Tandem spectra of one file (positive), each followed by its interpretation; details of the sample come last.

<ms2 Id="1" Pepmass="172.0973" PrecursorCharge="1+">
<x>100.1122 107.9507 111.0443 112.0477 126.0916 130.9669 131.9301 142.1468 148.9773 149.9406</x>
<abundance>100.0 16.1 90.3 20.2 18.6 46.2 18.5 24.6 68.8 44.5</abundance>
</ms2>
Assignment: Composition C8H14NO3+; not identified further. Some main peaks are unassigned, so the spectrum may be mixed. Retention 1.6 min.

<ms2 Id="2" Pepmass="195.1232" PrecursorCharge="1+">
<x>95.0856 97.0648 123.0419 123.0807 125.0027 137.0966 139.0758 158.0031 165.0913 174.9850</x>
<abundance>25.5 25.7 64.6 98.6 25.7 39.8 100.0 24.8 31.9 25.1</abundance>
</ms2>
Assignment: Tentative composition C8H19O5+. Retention 1.9 min.

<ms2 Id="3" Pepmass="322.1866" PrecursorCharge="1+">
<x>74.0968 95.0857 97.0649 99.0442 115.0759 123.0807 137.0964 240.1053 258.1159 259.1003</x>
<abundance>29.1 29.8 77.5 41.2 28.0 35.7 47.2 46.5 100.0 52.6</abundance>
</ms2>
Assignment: Composition C14H28NO7+; not identified further. A better scan would help confirm this. (p = 0.92). Retention 2.6 min.
Peak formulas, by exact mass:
  95.0857 C7H11+
  97.0649 C6H9O+
  99.0442 C5H7O2+
  115.0759 C6H11O2+
  137.0964 C9H13O+

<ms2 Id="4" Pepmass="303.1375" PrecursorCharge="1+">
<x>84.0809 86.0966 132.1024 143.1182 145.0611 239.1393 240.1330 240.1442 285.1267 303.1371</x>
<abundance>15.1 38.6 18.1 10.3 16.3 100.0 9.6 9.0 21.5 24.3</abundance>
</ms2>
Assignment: Ranked ion formulas (unconfirmed): C13H23N2O4S+ 0.88. If right, neutral C13H22N2O4S, [M+H]+. Assuming C13H23N2O4S+: assigned ions: 285.1267 C13H21N2O3S+, 239.1393 C12H19N2O3+, 145.0611 C5H9N2O3+, 143.1182 C7H15N2O+, 132.1024 C6H14NO2+, 86.0966 C5H12N+, 84.0809 C5H10N+. Mass differences fit H2O to 285.1267. Retention 0.8 min.

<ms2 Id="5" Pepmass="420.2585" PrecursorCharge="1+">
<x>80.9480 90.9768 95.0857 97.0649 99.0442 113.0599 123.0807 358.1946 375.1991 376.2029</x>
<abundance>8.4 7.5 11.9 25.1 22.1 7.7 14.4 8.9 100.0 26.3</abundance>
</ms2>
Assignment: Tentative composition C20H38NO8+. A better scan would help confirm this. Retention 4.8 min.

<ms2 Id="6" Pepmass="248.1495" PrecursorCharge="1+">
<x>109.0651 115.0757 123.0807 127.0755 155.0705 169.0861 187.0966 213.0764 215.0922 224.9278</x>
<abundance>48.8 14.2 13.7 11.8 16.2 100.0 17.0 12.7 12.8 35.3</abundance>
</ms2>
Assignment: C11H22NO5+; most likely C11H18O5 as [M+NH4]+. No structure assigned. (p = 0.90). Retention 1.1 min.
Peak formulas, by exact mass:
  109.0651 C7H9O+
  115.0757 C6H11O2+
  127.0755 C7H11O2+
  155.0705 C8H11O3+ (C3H11NO2 lost)
  169.0861 C9H13O3+ (C2H9NO2 lost)
  187.0966 C9H15O4+ (C2H7NO lost)

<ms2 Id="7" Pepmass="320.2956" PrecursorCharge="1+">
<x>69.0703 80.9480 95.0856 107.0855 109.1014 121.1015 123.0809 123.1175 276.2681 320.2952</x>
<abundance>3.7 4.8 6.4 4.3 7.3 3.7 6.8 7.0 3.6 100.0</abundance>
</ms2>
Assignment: Tentative composition C21H38NO+. (p = 0.85). Retention 5.2 min.
Peak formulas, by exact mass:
  69.0703 C5H9+
  95.0856 C7H11+
  107.0855 C8H11+
  109.1014 C8H13+
  123.1175 C9H15+
  276.2681 C19H34N+ (C2H4O lost)
  320.2952 precursor
Candidates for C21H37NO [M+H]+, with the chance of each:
  Funtumidine, CC(O)C1CCC2C3CCC4CC(N)CCC4(C)C3CCC12C, p=16%
  [CH2-][NH2+]C1(C)C=CC(C(C)CCC2C3(C)CCC(O3)C2(C)C)CC1, p=6%
  CNC1(C)C=CC(C(C)CCC=C(C)CCC2OC2(C)C)CC1, p=4%
  other, p=74%

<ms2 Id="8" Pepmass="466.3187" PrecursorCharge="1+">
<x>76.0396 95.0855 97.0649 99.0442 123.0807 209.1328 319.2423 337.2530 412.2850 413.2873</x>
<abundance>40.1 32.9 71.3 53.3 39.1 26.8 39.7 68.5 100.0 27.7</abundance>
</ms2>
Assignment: Tentatively glycocholic acid, CC(CCC(=O)NCC(=O)O)C1CCC2C3C(O)CC4CC(O)CCC4(C)C3CC(O)C12C (C26H43NO6, [M+H]+). A better scan would help confirm this. (p = 0.62). Retention 3.9 min.
Peak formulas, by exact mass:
  76.0396 C2H6NO2+
  95.0855 C7H11+
  97.0649 C6H9O+
  99.0442 C5H7O2+
  209.1328 C16H17+
  319.2423 C24H31+
  337.2530 C24H33O+
  412.2850 C26H38NO3+ (3 H2O lost)
Candidates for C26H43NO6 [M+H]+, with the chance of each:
  glycocholic acid, CC(CCC(=O)NCC(=O)O)C1CCC2C3C(O)CC4CC(O)CCC4(C)C3CC(O)C12C, p=62%
  CC(CCC(=O)NCC(=O)O)C1CCC2C3(O)CCC4CC(O)CCC4(C)C3CC(O)C12C, p=5%
  other, p=33%

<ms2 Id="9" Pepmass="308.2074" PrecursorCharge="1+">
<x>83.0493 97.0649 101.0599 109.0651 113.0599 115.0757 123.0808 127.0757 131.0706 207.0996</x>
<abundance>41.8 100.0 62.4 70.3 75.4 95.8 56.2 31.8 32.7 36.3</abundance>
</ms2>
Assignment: Tentative composition C14H30NO6+. (p = 0.65). Retention 2.4 min.
Peak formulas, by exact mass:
  83.0493 C5H7O+
  97.0649 C6H9O+
  101.0599 C5H9O2+
  109.0651 C7H9O+
  113.0599 C6H9O2+
  115.0757 C6H11O2+
  127.0757 C7H11O2+
  131.0706 C6H11O3+

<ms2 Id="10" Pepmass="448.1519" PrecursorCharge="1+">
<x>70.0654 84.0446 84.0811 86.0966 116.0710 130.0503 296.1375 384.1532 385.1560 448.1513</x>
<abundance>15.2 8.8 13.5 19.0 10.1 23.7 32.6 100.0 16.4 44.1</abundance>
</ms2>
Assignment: Tentative composition C19H27N3NaO6S+. (p = 0.79). Retention 2.5 min.
Peak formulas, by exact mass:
  70.0654 C4H8N+
  84.0446 C4H6NO+
  84.0811 C5H10N+
  86.0966 C5H12N+
  116.0710 C5H10NO2+
  130.0503 C5H8NO3+
  296.1375 C15H19N3NaO2+
  384.1532 C18H23N3NaO5+ (CH4OS lost)
  448.1513 precursor

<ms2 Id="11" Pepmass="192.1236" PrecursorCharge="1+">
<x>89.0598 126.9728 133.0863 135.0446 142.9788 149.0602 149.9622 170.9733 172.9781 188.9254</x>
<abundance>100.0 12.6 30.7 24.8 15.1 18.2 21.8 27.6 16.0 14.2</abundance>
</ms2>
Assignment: Tentative composition C8H18NO4+. Some main peaks are unassigned, so the spectrum may be mixed. Retention 1.2 min.

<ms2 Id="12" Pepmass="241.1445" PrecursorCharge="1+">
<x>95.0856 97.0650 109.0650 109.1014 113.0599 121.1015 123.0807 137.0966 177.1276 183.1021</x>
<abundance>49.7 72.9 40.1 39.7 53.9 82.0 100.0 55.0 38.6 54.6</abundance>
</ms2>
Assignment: C13H21O4+; most likely C13H20O4 as [M+H]+. No structure assigned. (p = 0.78). Retention 3.3 min.
Peak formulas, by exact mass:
  95.0856 C7H11+
  97.0650 C6H9O+
  109.0650 C7H9O+
  109.1014 C8H13+
  113.0599 C6H9O2+
  137.0966 C9H13O+
  177.1276 C12H17O+ (CH2O2 + H2O lost)
  183.1021 C10H15O3+ (C3H6O lost)

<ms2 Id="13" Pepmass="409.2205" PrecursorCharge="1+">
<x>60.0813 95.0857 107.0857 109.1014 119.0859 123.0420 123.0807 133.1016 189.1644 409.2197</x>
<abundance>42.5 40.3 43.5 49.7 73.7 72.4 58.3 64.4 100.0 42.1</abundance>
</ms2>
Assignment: Tentative composition C20H34NaO7+. (p = 0.57). Retention 4.4 min.
Peak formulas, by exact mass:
  95.0857 C7H11+
  107.0857 C8H11+
  109.1014 C8H13+
  119.0859 C9H11+
  123.0420 C5H8NaO2+
  133.1016 C10H13+
  189.1644 C14H21+
  409.2197 precursor

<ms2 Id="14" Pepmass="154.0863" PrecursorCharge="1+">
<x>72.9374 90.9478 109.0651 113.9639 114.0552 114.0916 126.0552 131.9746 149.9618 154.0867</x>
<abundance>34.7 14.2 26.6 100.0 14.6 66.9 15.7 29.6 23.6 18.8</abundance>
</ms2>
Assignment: Tentative composition C8H12NO2+. Another ion of the same compound would help confirm this. Retention 1.0 min.

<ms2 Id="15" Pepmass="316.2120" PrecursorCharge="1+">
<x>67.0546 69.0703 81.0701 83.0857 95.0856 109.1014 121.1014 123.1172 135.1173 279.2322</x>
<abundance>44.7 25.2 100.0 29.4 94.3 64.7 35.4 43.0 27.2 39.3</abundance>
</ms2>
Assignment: C16H30NO5+; most likely C16H26O5 as [M+NH4]+. No structure assigned. (p = 0.82). Retention 4.6 min.
Peak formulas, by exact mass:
  67.0546 C5H7+
  69.0703 C5H9+
  81.0701 C6H9+
  83.0857 C6H11+
  95.0856 C7H11+
  109.1014 C8H13+
  123.1172 C9H15+
  135.1173 C10H15+

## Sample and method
Organism: Mus musculus
Mass spectrometer: Q Exactive
Preparation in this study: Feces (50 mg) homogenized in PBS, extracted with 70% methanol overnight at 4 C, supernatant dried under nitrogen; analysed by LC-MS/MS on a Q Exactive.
Material: feces
Treatment: mono-colonized with Paraprevotella clara
Project: Mono-Colonized GF Reporter Mice
Accession: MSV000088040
